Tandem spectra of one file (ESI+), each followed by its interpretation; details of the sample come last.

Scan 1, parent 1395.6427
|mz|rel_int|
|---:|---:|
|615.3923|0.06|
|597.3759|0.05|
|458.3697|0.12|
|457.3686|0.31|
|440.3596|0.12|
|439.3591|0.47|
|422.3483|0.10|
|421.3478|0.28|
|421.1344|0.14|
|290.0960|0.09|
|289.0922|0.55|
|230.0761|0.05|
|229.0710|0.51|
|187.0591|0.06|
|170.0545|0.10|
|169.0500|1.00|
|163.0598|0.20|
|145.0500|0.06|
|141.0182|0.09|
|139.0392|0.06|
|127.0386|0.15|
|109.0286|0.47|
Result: Small ions: 139.0392 C7H7O3+, 109.0286 C6H5O2+. Formula: undetermined. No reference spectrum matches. Elutes at 285 s.

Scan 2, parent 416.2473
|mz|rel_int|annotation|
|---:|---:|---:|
|416.2462|0.06|precursor|
|303.1472|0.04||
|302.1419|0.15|C14H24NO4S+|
|279.2267|0.05||
|231.1242|0.13||
|230.1210|1.00|C11H20NO2S+|
|187.0783|0.32|C9H15O2S+|
|184.1180|0.08||
|179.1433|0.05|C12H19O+|
|171.1013|0.04|C9H15O3+|
|161.1313|0.11||
|142.9374|0.07||
|137.1326|0.08|C10H17+|
|133.0134|0.05||
|132.0122|0.57||
|125.0960|0.07|C8H13O+|
|122.0278|0.05||
|115.0578|0.05|C6H11S+|
|95.0871|0.04||
|93.0691|0.05|C7H9+|
|91.0561|0.05||
|86.0057|0.06||
Result: Ion formula probably C21H38NO5S+. This scan alone may not settle the call. Elutes at 296 s.

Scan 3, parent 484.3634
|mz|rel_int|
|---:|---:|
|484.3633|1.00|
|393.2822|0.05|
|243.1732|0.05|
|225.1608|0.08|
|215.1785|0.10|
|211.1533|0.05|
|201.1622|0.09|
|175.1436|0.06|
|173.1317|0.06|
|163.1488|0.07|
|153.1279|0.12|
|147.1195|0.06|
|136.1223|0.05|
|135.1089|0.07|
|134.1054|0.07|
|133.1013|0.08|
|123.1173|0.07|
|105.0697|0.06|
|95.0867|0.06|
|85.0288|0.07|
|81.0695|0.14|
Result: Ion formula probably C27H50NO6+. Elutes at 299 s.

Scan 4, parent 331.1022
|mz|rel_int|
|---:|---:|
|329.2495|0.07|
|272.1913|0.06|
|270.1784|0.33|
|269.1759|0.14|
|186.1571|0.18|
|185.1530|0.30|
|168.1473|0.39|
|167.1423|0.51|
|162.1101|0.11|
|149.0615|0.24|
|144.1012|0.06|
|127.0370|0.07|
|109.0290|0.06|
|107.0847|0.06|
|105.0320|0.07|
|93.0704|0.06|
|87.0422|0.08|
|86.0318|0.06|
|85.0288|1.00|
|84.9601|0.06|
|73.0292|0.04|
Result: Ion formula probably C14H19O9+. Some main peaks are unassigned, so the spectrum may be mixed. Elutes at 303 s.

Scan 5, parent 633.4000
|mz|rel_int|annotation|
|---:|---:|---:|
|631.3454|0.09||
|440.3578|0.13||
|439.3563|0.41|C30H47O2+|
|393.3473|0.05||
|250.1913|0.09||
|249.1844|0.32|C16H25O2+|
|235.1686|0.07|C15H23O2+|
|231.2102|0.08|C17H27+|
|221.1953|0.05||
|207.1772|0.04||
|205.1981|0.15||
|204.1836|0.14||
|203.1789|0.72|C15H23+|
|201.1642|0.07|C15H21+|
|192.1844|0.18||
|191.1792|1.00|C14H23+|
|189.1650|0.26||
|163.1486|0.14|C12H19+|
|149.1333|0.07|C11H17+|
|135.1167|0.06|C10H15+|
|133.0995|0.08||
|121.1006|0.07|C9H13+|
Result: [M+H]+ of C36H56O9; probably Calenduloside E, CC1(C)CCC2(C(=O)O)CCC3(C)C(=CCC4C5(C)CCC(OC6OC(C(=O)O)C(O)C(O)C6O)C(C)(C)C5CCC43C)C2C1 or a near isomer. Likely class: Prenol lipids. Elutes at 307 s.
Ranked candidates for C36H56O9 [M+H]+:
- Calenduloside E, CC1(C)CCC2(C(=O)O)CCC3(C)C(=CCC4C5(C)CCC(OC6OC(C(=O)O)C(O)C(O)C6O)C(C)(C)C5CCC43C)C2C1 (0.79)
- CC1CCC2(C(=O)O)CCC3(C)C(=CCC4C5(C)CCC(OC(=O)C(O)C(O)C(O)C(O)C=O)C(C)(C)C5CCC43C)C2C1C (0.04)
- not listed (0.17)

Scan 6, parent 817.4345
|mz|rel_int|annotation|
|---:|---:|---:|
|817.4356|1.00|precursor|
|642.4108|0.09||
|641.4021|0.35|C36H58NaO8+|
|624.3873|0.06||
|623.3892|0.18||
|461.3364|0.06||
|439.3564|0.03||
|217.0280|0.04||
|205.1962|0.05|C15H25+|
|203.1782|0.08||
|199.0199|0.06||
|192.1847|0.04||
|185.0449|0.04|C8H9O5+|
|149.1331|0.06|C11H17+|
|109.1027|0.04||
Result: [M+Na]+ of C42H66O14; probably Wedelin, CC1(C)CCC2(C(=O)OC3OC(CO)C(O)C(O)C3O)CCC3(C)C(=CCC4C5(C)CCC(OC6OC(C(=O)O)C(O)C(O)C6O)C(C)(C)C5CCC43C)C2C1 or a near isomer. Likely class: Prenol lipids. Elutes at 307 s.
Ranked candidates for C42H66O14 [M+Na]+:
- Wedelin, CC1(C)CCC2(C(=O)OC3OC(CO)C(O)C(O)C3O)CCC3(C)C(=CCC4C5(C)CCC(OC6OC(C(=O)O)C(O)C(O)C6O)C(C)(C)C5CCC43C)C2C1 (0.21)
- CC1CCC2(C(=O)OC3OC(CO)C(O)C(O)C3O)CCC3(C)C(=CCC4C5(C)CCC(OC6OC(C(=O)O)C(O)C(O)C6O)C(C)(C)C5CCC43C)C2C1C (0.07)
- CC1(C(=O)OC2OC(CO)C(O)C(O)C2O)CCC2(C)CCC3(C)C(=CCC4C5(C)CCC(OC6OC(C(=O)O)C(O)C(O)C6O)C(C)(C)C5CCC43C)C2C1 (0.03)
- not listed (0.69)

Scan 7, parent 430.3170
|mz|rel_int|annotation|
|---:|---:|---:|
|430.3154|1.00|precursor|
|379.2966|0.08||
|353.2314|0.11|C20H33O5+ loss of C3H11NO|
|227.2003|0.07|C14H27O2+|
|210.1967|0.06||
|209.1904|0.17|C14H25O+|
|191.1788|0.23|C14H23+|
|149.1327|0.11|C11H17+|
|145.0501|0.09|C6H9O4+|
|144.1023|0.15|C7H14NO2+|
|141.1292|0.06||
|135.1162|0.19|C10H15+|
|123.1153|0.06||
|121.1012|0.25|C9H13+|
|109.1013|0.14|C8H13+|
|107.0869|0.12||
|97.1012|0.07|C7H13+|
|97.0652|0.06|C6H9O+|
|95.0865|0.08|C7H11+|
|93.0715|0.09||
|85.0285|0.07|C4H5O2+|
|81.0713|0.06||
Result: C23H44NO6+; most likely C23H43NO6 as [M+H]+. No structure assigned. Likely class: Fatty Acyls. Elutes at 310 s.

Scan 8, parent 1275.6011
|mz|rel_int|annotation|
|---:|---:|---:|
|458.3697|0.03||
|457.3667|0.12|C30H49O3+|
|440.3595|0.06||
|439.3577|0.15|C30H47O2+|
|422.3475|0.04||
|421.3473|0.10|C30H45O+|
|332.1068|0.10||
|331.1021|0.51|C14H19O9+|
|271.0809|0.16|C12H15O7+|
|211.0605|0.12|C10H11O5+|
|170.0518|0.08||
|169.0498|1.00|C8H9O4+|
|159.0299|0.04|C6H7O5+|
|141.0190|0.08|C6H5O4+|
|139.0397|0.04||
|127.0384|0.05|C6H7O3+|
|109.0284|0.32|C6H5O2+|
Result: [M+H]+ of C61H94O28; probably Soyasaponin Af, CC(=O)OCC1OC(OC2C(O)COC(OC3C(O)C(C)(C)CC4C5=CCC6C7(C)CCC(OC8OC(C(=O)O)C(O)C(O)C8OC8OC(CO)C(O)C(O)C8O)C(C)(CO)C7CCC6(C)C5(C)CCC43C)C2O)C(OC(C)=O)C(OC(C)=O)C1OC(C)=O or a near isomer. Likely class: Organooxygen compounds. Elutes at 311 s.
Ranked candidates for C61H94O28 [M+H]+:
- Soyasaponin Af, CC(=O)OCC1OC(OC2C(O)COC(OC3C(O)C(C)(C)CC4C5=CCC6C7(C)CCC(OC8OC(C(=O)O)C(O)C(O)C8OC8OC(CO)C(O)C(O)C8O)C(C)(CO)C7CCC6(C)C5(C)CCC43C)C2O)C(OC(C)=O)C(OC(C)=O)C1OC(C)=O (0.78)
- not listed (0.22)

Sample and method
Organism or sample type: Acinonyx jubatus
Acquired on: maXis
Material: feces
Extract: 50% methanol
Method: C18 UHPLC, maXis Q-TOF, positive mode
Treatment: beef-only diet
Study: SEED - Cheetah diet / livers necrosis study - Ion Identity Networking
Tags: cheetah, liver, diet, food, fecal
